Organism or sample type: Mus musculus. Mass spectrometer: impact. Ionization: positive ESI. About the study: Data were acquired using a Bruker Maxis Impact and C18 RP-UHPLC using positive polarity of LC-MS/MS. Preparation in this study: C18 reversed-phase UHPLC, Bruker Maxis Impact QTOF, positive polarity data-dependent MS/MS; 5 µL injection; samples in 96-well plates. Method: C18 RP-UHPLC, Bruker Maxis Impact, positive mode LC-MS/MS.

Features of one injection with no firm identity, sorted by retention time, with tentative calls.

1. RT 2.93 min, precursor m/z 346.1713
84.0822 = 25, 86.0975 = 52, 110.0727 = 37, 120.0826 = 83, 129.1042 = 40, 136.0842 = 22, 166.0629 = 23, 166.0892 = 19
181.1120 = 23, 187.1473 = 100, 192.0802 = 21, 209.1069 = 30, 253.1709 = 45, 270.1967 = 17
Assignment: Low-mass fragments fit 86.0975 C5H12N+. Formula: undetermined. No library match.

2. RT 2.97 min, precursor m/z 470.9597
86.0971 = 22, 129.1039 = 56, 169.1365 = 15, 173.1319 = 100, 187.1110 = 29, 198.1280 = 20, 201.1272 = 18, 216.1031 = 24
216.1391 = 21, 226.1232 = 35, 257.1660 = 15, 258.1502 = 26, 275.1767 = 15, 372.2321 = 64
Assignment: Low-mass fragments fit 86.0971 C5H12N+. Formula: undetermined. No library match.

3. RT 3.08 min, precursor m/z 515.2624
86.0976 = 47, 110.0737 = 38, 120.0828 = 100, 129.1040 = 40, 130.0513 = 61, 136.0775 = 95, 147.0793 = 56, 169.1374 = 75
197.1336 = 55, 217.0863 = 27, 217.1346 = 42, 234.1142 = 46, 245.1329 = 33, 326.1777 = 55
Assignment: Low-mass fragments fit 86.0976 C5H12N+. Formula: undetermined. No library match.

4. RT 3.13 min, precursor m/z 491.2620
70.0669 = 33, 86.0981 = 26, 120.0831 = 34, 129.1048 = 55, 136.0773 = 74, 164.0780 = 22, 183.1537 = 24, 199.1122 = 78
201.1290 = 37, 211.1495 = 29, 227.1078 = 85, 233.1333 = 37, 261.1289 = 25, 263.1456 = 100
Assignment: Formula: undetermined. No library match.

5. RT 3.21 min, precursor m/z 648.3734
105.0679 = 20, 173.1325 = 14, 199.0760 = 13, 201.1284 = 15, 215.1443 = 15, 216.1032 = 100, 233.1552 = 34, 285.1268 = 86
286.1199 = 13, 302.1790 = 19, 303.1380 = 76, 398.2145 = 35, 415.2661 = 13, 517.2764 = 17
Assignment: Tentative formulas, best first: C32H58NO10S+, score 0.48. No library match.

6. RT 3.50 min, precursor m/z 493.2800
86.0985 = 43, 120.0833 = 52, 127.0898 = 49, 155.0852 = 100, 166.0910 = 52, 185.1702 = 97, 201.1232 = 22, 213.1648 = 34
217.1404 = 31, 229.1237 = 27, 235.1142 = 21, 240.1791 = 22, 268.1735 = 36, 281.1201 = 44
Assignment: Best ion formula, uncertain: C24H38N5O6+. What was isolated is the M+1 isotope of that ion. (p = 0.66)

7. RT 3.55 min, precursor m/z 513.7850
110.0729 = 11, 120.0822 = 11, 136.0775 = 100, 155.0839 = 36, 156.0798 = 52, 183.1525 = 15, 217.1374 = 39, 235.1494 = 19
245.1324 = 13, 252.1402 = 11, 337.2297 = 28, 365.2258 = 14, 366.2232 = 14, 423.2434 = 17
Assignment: Formula: undetermined. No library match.

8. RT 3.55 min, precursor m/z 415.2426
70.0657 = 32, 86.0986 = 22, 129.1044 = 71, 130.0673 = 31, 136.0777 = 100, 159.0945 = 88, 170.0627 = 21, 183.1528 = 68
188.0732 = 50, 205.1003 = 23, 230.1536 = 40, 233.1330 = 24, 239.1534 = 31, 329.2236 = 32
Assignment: Low-mass fragments fit 70.0657 C4H8N+. Formula: undetermined. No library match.
